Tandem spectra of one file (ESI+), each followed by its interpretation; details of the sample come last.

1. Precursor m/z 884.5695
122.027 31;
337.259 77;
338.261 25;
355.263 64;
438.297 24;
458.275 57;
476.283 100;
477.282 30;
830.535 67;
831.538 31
Mass differences fit 3 H2O to 830.535. Formula: undetermined. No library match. RT = 6.6 min

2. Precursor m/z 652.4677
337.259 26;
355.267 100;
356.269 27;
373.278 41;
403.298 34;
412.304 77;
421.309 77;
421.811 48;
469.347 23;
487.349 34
Formula candidates: C37H67NO6P+ (85% of fragment height). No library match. RT = 6.6 min

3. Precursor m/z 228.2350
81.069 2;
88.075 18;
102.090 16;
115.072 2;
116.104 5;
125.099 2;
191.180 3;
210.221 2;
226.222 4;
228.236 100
Formula candidates: C14H30NO+ (43% of fragment height). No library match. RT = 6.7 min

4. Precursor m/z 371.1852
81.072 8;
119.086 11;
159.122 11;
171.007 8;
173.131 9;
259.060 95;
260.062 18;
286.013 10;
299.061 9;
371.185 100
Best ion formula, uncertain: C22H27O5+. This scan alone may not settle the call. Estimated probability 0.80. RT = 6.7 min.
Peak assignments: 81.072 C6H9+ | 119.086 C9H11+ | 259.060 C14H11O5+ loss of C8H16 | 371.185 C22H27O5+ precursor

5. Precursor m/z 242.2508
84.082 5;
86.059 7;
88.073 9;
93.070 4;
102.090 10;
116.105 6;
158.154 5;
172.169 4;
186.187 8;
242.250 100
Mass differences fit C4H8 to 186.187. Small ions: 84.082 C5H10N+. Commonly read as 84.082 (lysine or pipecolate immonium), though other structures fit. Formula: undetermined. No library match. RT = 6.8 min

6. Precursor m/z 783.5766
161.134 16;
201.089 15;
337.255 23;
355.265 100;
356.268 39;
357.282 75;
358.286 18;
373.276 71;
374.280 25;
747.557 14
Ion C48H79O8+, likely [M+H]+ of C48H78O8; structure open. Estimated probability 0.70. RT = 6.8 min.
Structure candidates for C48H78O8 [M+H]+, most likely first: CC(CCC(=O)O)C1CCC2C3C(O)CC4CC(OC(=O)CCC(C)C5CCC6C7C(O)CC8CC(O)CCC8(C)C7CC(O)C56C)CCC4(C)C3CCC12C (0.33) | CC(CCC(=O)OC1CCC2(C)C(C1)CC(O)C1C2CC(O)C2(C)C(C(C)CCC(=O)O)CCC12)C1CCC2C3CCC4CC(O)CCC4(C)C3CC(O)C12C (0.10) | CC(CCC(=O)OC1CCC2(C)C(C1)CC(O)C1C2CC(O)C2(C)C(C(C)CCC(=O)O)CCC12)C1CCC2C3C(O)CC4CC(O)CCC4(C)C3CCC12C (0.09) | other (0.48)
Peak assignments: 161.134 C12H17+ | 337.255 C24H33O+ | 355.265 C24H35O2+ | 357.282 C24H37O2+ | 373.276 C24H37O3+ | 747.557 C48H75O6+ loss of 2 H2O

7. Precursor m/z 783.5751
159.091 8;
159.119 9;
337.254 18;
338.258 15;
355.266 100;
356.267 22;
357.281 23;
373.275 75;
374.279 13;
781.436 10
Ion C48H79O8+, likely [M+H]+ of C48H78O8; structure open. Estimated probability 0.70. RT = 6.8 min.
Structure candidates for C48H78O8 [M+H]+, most likely first: CC(CCC(=O)O)C1CCC2C3C(O)CC4CC(OC(=O)CCC(C)C5CCC6C7C(O)CC8CC(O)CCC8(C)C7CC(O)C56C)CCC4(C)C3CCC12C (0.33) | CC(CCC(=O)OC1CCC2(C)C(C1)CC(O)C1C2CC(O)C2(C)C(C(C)CCC(=O)O)CCC12)C1CCC2C3CCC4CC(O)CCC4(C)C3CC(O)C12C (0.10) | CC(CCC(=O)OC1CCC2(C)C(C1)CC(O)C1C2CC(O)C2(C)C(C(C)CCC(=O)O)CCC12)C1CCC2C3C(O)CC4CC(O)CCC4(C)C3CCC12C (0.09) | other (0.48)
Peak assignments: 159.119 C12H15+ | 337.254 C24H33O+ | 355.266 C24H35O2+ | 357.281 C24H37O2+ | 373.275 C24H37O3+

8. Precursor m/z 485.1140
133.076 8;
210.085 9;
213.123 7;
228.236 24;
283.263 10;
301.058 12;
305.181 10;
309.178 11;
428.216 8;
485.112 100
Ion formula C23H21F3N2NaO3S+; adduct and structure open. This ion alone may not settle the call. RT = 6.8 min

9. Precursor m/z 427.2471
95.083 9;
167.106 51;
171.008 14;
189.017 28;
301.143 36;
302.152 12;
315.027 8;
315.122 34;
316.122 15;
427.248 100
Best ion formula, uncertain: C24H36NaO5+. This scan alone may not settle the call. Estimated probability 0.78. RT = 6.9 min.
Structure candidates for C24H36O5 [M+Na]+, most likely first: 2-O-octanoyl 1-O-octyl benzene-1,2-dicarboxylate, CCCCCCCCOC(=O)c1ccccc1C(=O)OC(=O)CCCCCCC (0.25) | other (0.75)
Peak assignments: 189.017 C8H6NaO4+ | 315.122 C16H20NaO5+ loss of C8H16 | 427.248 C24H36NaO5+ precursor

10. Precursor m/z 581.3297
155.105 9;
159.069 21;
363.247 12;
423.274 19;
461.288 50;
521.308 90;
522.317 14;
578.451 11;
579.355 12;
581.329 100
Ion C29H50NaO10+, likely [M+Na]+ of C29H50O10; structure open. This scan alone may not settle the call. Estimated probability 0.93. RT = 6.9 min.
Peak assignments: 155.105 C7H16NaO2+ | 521.308 C27H46NaO8+ loss of C2H4O2 | 581.329 C29H50NaO10+ precursor

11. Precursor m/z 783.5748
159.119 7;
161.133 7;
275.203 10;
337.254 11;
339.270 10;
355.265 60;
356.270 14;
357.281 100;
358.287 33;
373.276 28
[M+H]+ of C48H78O8; a weak lead is CC(CCC(=O)O)C1CCC2C3C(O)CC4CC(OC(=O)CCC(C)C5CCC6C7C(O)CC8CC(O)CCC8(C)C7CC(O)C56C)CCC4(C)C3CCC12C or something close to it. Estimated probability 0.51. RT = 6.9 min.
Structure candidates for C48H78O8 [M+H]+, most likely first: CC(CCC(=O)O)C1CCC2C3C(O)CC4CC(OC(=O)CCC(C)C5CCC6C7C(O)CC8CC(O)CCC8(C)C7CC(O)C56C)CCC4(C)C3CCC12C (0.38) | CC(CCC(=O)OC1CCC2(C)C(C1)CC(O)C1C2CC(O)C2(C)C(C(C)CCC(=O)O)CCC12)C1CCC2C3CCC4CC(O)CCC4(C)C3CC(O)C12C (0.10) | CC(CCC(=O)OC1CCC2(C)C(C1)CC(O)C1C2CC(O)C2(C)C(C(C)CCC(=O)O)CCC12)C1CCC2C3C(O)CC4CC(O)CCC4(C)C3CCC12C (0.07) | other (0.45)
Peak assignments: 159.119 C12H15+ | 161.133 C12H17+ | 275.203 C18H27O2+ | 337.254 C24H33O+ | 339.270 C24H35O+ | 355.265 C24H35O2+ | 357.281 C24H37O2+ | 373.276 C24H37O3+

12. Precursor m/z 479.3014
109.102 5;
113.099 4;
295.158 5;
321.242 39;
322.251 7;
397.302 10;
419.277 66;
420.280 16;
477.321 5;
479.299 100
Ion C25H44NaO7+, likely [M+Na]+ of C25H44O7; structure open. This scan alone may not settle the call. Estimated probability 0.92. RT = 7.0 min.
Peak assignments: 109.102 C8H13+ | 295.158 C16H23O5+ loss of C9H21NaO2 | 419.277 C23H40NaO5+ loss of C2H4O2 | 479.299 C25H44NaO7+ precursor

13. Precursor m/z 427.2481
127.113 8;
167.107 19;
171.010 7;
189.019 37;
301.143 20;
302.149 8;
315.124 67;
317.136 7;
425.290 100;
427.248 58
Best ion formula, uncertain: C24H36NaO5+. This scan alone may not settle the call. Estimated probability 0.90. RT = 7.0 min.
Structure candidates for C24H36O5 [M+Na]+, most likely first: 2-O-octanoyl 1-O-octyl benzene-1,2-dicarboxylate, CCCCCCCCOC(=O)c1ccccc1C(=O)OC(=O)CCCCCCC (0.16) | other (0.84)
Peak assignments: 127.113 C8H15O+ | 167.107 C10H15O2+ | 315.124 C16H20NaO5+ loss of C8H16 | 317.136 C16H22NaO5+ loss of C8H14 | 427.248 C24H36NaO5+ precursor

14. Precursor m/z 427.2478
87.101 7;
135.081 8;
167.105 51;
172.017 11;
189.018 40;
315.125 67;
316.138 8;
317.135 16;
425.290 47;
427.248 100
Best ion formula, uncertain: C24H36NaO5+. This scan alone may not settle the call. Estimated probability 0.90. RT = 7.0 min.
Structure candidates for C24H36O5 [M+Na]+, most likely first: 2-O-octanoyl 1-O-octyl benzene-1,2-dicarboxylate, CCCCCCCCOC(=O)c1ccccc1C(=O)OC(=O)CCCCCCC (0.16) | other (0.84)
Peak assignments: 135.081 C9H11O+ | 167.105 C8H16NaO2+ | 315.125 C16H20NaO5+ loss of C8H16 | 317.135 C16H22NaO5+ loss of C8H14 | 427.248 C24H36NaO5+ precursor

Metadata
Instrument: maXis
Study design: Synthetic mixtures of conjugated bile acids were made by coupling bile acids with amino acids and analysed by LC-MS/MS to build reference spectra. These standards support reverse metabolomics searches of public data. There are no biological groups to compare.
Method: maXis Q-ToF LC-MS/MS
Run type: standard
Material: synthetic conjugated bile acid mixture (bile acids CA, CDCA, DCA, HDCA, UDCA, muricholic acids with amino acids)
Data set: Synthetic Conjugated Bile Acid Mixtures qtof
MassIVE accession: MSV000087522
